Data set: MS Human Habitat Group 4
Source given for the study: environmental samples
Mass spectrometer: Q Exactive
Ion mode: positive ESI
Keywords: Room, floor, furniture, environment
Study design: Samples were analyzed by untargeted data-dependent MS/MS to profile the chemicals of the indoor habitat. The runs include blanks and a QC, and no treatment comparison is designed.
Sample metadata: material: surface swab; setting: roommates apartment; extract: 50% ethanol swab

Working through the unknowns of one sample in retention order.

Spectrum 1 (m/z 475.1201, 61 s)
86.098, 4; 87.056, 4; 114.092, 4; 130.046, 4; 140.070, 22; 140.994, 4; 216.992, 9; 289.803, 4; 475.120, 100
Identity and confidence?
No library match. No confident formula. By mass alone: 114.092 C6H12NO+, 87.056 C3H7N2O+.

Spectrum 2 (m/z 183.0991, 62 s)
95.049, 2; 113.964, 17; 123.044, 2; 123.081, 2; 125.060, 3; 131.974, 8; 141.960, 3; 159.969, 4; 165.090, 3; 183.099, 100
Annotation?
Best ion formula, uncertain: C6H11N6O+. This scan alone may not settle the call.

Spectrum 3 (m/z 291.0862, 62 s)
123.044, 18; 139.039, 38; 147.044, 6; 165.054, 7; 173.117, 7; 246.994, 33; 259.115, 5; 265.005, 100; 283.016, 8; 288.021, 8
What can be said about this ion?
[M+H]+ of C15H14O6, probably epicatechin, Oc1cc(O)c2c(c1)OC(c1ccc(O)c(O)c1)C(O)C2. Some main peaks are unassigned, so the spectrum may be mixed.

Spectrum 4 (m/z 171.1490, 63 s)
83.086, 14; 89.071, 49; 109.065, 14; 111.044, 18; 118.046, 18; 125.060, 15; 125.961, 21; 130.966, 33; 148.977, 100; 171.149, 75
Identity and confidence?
Best ion formula, uncertain: C9H19N2O+. Some main peaks are unassigned, so the spectrum may be mixed.

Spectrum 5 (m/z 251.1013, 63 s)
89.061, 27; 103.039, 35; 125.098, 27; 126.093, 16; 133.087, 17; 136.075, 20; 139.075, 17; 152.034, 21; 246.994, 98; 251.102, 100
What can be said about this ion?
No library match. No confident formula. By mass alone: 103.039 C4H7O3+.

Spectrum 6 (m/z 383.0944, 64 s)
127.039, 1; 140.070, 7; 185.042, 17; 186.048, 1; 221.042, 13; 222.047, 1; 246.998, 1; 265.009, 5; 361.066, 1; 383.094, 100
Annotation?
[M+Na]+ of C15H20O10; a weak lead is COC(=O)c1cc(O)c(OC2OC(CO)C(O)C(O)C2O)c(OC)c1 or something close to it.
Fragment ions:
127.039: C6H7O3+
185.042: C6H10NaO5+
221.042: C9H10NaO5+
383.094: C15H20NaO10+ precursor

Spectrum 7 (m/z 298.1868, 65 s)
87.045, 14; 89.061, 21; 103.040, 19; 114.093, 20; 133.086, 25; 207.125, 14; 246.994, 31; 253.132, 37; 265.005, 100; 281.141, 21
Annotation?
Best ion formula, uncertain: C12H28NO7+. This scan alone may not settle the call.

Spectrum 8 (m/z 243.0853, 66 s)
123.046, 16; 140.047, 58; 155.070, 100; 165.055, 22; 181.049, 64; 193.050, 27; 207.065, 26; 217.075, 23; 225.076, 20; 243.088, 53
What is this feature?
Tentatively 2,3-dihydroxy-1-(4-hydroxy-3,5-dimethoxyphenyl)propan-1-one, COc1cc(C(=O)C(O)CO)cc(OC)c1O (C11H14O6, [M+H]+). This scan alone may not settle the call.
Ranked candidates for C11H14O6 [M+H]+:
2,3-dihydroxy-1-(4-hydroxy-3,5-dimethoxyphenyl)propan-1-one, COc1cc(C(=O)C(O)CO)cc(OC)c1O, p=0.51
methyl 2-hydroxy-2-(4-hydroxy-3,5-dimethoxyphenyl)acetate, COC(=O)C(O)c1cc(OC)c(O)c(OC)c1, p=0.03
other, p=0.46
Fragment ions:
140.047: C7H8O3+•
155.070: C8H11O3+ loss of C3H4O3
165.055: C9H9O3+ loss of C2H6O3
181.049: C9H9O4+ loss of C2H6O2
193.050: C10H9O4+ loss of CH6O2
207.065: C11H11O4+ loss of 2 H2O
225.076: C11H13O5+ loss of H2O
243.088: C11H15O6+ precursor

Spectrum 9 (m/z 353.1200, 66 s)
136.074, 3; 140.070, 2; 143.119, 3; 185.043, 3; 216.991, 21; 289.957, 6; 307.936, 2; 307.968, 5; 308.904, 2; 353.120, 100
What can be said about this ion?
Best ion formula, uncertain: C15H22NaO8+. Another ion of the same compound would help confirm this.

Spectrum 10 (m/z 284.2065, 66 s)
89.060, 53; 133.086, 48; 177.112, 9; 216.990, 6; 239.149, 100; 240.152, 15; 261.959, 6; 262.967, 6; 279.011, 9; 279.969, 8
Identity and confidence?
C12H30NO6+; most likely C12H26O6 as [M+NH4]+. No structure assigned. This scan alone may not settle the call.
Fragment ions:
89.060: C4H9O2+
133.086: C6H13O3+
239.149: C10H23O6+ loss of C2H7N

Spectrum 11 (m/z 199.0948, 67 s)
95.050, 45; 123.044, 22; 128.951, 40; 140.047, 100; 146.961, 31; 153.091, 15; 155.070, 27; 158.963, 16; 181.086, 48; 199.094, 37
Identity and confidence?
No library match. No confident formula. Precursor loses H2O to 181.086. By mass alone: 123.044 C7H7O2+.

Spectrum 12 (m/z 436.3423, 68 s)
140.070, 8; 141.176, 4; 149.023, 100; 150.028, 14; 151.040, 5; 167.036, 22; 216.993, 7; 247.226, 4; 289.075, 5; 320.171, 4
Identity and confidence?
Best ion formula, uncertain: C26H46NO4+. This scan alone may not settle the call.
Ranked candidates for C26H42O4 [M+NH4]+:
Dinonyl phthalate, CCCCCCCCCOC(=O)c1ccccc1C(=O)OCCCCCCCCC, p=0.11
2-octadecoxycarbonylbenzoic acid, CCCCCCCCCCCCCCCCCCOC(=O)c1ccccc1C(=O)O, p=0.06
2-(16-methylheptadecan-7-yloxycarbonyl)benzoic acid, CCCCCCC(CCCCCCCCC(C)C)OC(=O)c1ccccc1C(=O)O, p=0.05
2-(2-methylheptadecan-4-yloxycarbonyl)benzoic acid, CCCCCCCCCCCCCC(CC(C)C)OC(=O)c1ccccc1C(=O)O, p=0.04
2-octadecan-5-yloxycarbonylbenzoic acid, CCCCCCCCCCCCCC(CCCC)OC(=O)c1ccccc1C(=O)O, p=0.03
other, p=0.71
Fragment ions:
149.023: C8H5O3+

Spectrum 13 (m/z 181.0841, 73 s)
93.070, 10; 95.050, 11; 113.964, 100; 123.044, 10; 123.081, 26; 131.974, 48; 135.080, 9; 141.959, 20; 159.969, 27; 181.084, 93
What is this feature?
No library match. No confident formula. By mass alone: 123.081 C8H11O+, 123.044 C7H7O2+.

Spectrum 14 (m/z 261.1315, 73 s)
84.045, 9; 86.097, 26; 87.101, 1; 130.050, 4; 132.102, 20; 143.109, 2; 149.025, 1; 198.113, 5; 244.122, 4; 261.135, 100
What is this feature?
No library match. No confident formula. By mass alone: 132.102 C6H14NO2+, 86.097 C5H12N+, 84.045 C4H6NO+. Possible markers: 86.097 (leucine or isoleucine immonium), 84.045 (glutamate or glutamine fragment).

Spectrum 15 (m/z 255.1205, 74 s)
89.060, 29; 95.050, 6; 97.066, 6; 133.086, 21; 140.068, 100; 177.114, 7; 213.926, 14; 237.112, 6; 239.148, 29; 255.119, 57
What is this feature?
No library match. No confident formula. By mass alone: 133.086 C6H13O3+, 89.060 C4H9O2+. Possible markers: 133.086 (polyethylene glycol unit), 89.060 (polyethylene glycol unit).

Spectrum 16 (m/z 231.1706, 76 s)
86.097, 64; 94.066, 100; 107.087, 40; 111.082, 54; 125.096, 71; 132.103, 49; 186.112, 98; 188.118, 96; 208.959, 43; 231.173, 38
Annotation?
Ion formula C11H23N2O3+; adduct and structure open. This scan alone may not settle the call.

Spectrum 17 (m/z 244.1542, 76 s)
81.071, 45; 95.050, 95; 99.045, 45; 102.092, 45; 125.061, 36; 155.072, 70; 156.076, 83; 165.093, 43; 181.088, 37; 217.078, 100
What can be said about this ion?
Ion formula C12H22NO4+; adduct and structure open. This scan alone may not settle the call.

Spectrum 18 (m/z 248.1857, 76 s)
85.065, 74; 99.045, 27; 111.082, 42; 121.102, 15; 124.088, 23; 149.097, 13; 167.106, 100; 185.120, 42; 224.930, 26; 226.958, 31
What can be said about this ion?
Best ion formula, uncertain: C12H26NO4+. This scan alone may not settle the call.

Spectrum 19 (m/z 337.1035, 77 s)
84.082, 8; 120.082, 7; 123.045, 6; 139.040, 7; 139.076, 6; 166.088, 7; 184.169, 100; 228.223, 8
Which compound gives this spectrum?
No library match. No confident formula. By mass alone: 123.045 C7H7O2+, 120.082 C8H10N+.

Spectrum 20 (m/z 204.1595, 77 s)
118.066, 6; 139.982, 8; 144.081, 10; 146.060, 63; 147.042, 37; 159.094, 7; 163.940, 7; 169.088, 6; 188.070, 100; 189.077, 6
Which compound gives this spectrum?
Ion formula C10H22NO3+; adduct and structure open. This scan alone may not settle the call. Some main peaks are unassigned, so the spectrum may be mixed.

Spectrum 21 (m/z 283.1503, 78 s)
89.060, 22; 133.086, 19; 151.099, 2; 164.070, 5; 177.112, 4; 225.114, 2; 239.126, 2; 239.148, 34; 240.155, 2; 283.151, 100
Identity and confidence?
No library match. Candidate ion formulas, none certain: C10H23N2O7+, score 0.73. Top candidate: [M+H]+ of C10H22N2O7. If C10H23N2O7+: fragment formulas: 177.112 C8H17O4+, 164.070 C9H10NO2+, 133.086 C6H13O3+, 89.060 C4H9O2+.

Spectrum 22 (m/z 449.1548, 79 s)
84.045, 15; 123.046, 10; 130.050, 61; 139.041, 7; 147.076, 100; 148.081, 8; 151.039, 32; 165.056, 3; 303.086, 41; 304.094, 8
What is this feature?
C21H25N2O9+; most likely C21H24N2O9 as [M+H]+. No structure assigned.
Ranked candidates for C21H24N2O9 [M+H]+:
NC(=O)CCC(NCc1c(O)cc(O)c2c1OC(c1ccc(O)c(O)c1)C(O)C2)C(=O)O (in silico), p=0.15
other, p=0.85
Fragment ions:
84.045: C4H6NO+
130.050: C5H8NO3+
147.076: C5H11N2O3+
151.039: C8H7O3+
303.086: C16H15O6+

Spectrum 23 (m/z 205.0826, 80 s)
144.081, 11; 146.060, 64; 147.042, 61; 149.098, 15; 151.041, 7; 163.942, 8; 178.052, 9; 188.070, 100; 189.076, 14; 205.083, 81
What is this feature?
Best ion formula, uncertain: C10H14NaO3+. Some main peaks are unassigned, so the spectrum may be mixed.

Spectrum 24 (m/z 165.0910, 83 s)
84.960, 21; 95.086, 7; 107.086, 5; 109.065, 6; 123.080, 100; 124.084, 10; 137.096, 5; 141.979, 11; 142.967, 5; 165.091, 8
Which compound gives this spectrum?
C10H13O2+; most likely C10H12O2 as [M+H]+. No structure assigned.
Fragment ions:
95.086: C7H11+ loss of C3H2O2
107.086: C8H11+ loss of C2H2O2
109.065: C7H9O+ loss of C3H4O
123.080: C8H11O+ loss of C2H2O
137.096: C9H13O+ loss of CO
165.091: C10H13O2+ precursor

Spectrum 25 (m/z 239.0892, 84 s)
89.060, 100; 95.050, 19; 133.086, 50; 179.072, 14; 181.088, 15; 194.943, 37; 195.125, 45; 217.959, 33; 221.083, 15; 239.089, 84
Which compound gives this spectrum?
Ion formula C10H16NaO5+; adduct and structure open. This scan alone may not settle the call.

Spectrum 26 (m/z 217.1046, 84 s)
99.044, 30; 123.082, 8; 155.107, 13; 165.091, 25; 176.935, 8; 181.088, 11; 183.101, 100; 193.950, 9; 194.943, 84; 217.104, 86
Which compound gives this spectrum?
Reads as inorganic or metal-containing ion. This scan alone may not settle the call.

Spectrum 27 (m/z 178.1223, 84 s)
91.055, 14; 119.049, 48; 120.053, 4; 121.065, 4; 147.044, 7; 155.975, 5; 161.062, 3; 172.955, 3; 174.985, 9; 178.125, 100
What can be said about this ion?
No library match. Candidate ion formulas, none certain: C11H16NO+, score 0.29. Precursor loses C3H9N to 119.049. By mass alone: 121.065 C8H9O+, 91.055 C7H7+. Possible markers: 91.055 (benzyl or tropylium).

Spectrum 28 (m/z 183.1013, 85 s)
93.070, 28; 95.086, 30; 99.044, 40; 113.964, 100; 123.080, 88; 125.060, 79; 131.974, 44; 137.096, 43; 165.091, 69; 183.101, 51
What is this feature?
C10H15O3+; most likely C10H14O3 as [M+H]+. No structure assigned.
Fragment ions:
93.070: C7H9+ loss of C3H6O3
95.086: C7H11+ loss of C3H4O3
99.044: C5H7O2+ loss of C5H8O
123.080: C8H11O+ loss of C2H4O2
125.060: C7H9O2+ loss of C3H6O
137.096: C9H13O+ loss of CH2O2
165.091: C10H13O2+ loss of H2O
183.101: C10H15O3+ precursor

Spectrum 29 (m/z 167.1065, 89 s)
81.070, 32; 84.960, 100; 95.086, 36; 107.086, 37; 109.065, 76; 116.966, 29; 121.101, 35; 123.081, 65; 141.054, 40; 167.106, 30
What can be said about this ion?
C10H15O2+; most likely C10H14O2 as [M+H]+. No structure assigned.
Fragment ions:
81.070: C6H9+ loss of C4H6O2
95.086: C7H11+ loss of C3H4O2
107.086: C8H11+ loss of C2H4O2
109.065: C7H9O+ loss of C3H6O
121.101: C9H13+ loss of CH2O2
123.081: C8H11O+ loss of C2H4O
167.106: C10H15O2+ precursor

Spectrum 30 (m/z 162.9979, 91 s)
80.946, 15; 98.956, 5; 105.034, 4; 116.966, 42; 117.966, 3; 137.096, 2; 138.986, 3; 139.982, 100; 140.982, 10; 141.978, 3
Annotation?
Reads as inorganic or metal-containing ion.

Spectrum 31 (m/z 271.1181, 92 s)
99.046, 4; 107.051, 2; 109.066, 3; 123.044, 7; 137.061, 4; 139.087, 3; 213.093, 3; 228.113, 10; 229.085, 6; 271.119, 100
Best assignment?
Best ion formula, uncertain: C13H19O6+. This spectrum alone may not be enough to confirm it.

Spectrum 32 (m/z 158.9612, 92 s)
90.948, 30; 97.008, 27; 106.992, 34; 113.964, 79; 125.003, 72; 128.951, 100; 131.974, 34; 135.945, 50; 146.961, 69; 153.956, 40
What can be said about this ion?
Reads as inorganic or metal-containing ion.

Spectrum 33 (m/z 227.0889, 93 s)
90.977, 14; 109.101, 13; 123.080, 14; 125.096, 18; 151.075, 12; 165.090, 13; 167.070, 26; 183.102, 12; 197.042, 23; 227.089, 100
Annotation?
Ion formula C9H16NaO5+; adduct and structure open. Another ion of the same compound would help confirm this.

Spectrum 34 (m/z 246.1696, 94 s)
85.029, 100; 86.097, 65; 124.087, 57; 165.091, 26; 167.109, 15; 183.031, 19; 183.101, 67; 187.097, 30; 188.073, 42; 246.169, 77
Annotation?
Best ion formula, uncertain: C12H24NO4+.
Fragment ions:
85.029: C4H5O2+
86.097: C5H12N+
165.091: C10H13O2+ loss of C2H11NO2
183.101: C10H15O3+ loss of C2H9NO
187.097: C9H15O4+ loss of C3H9N
246.169: C12H24NO4+ precursor
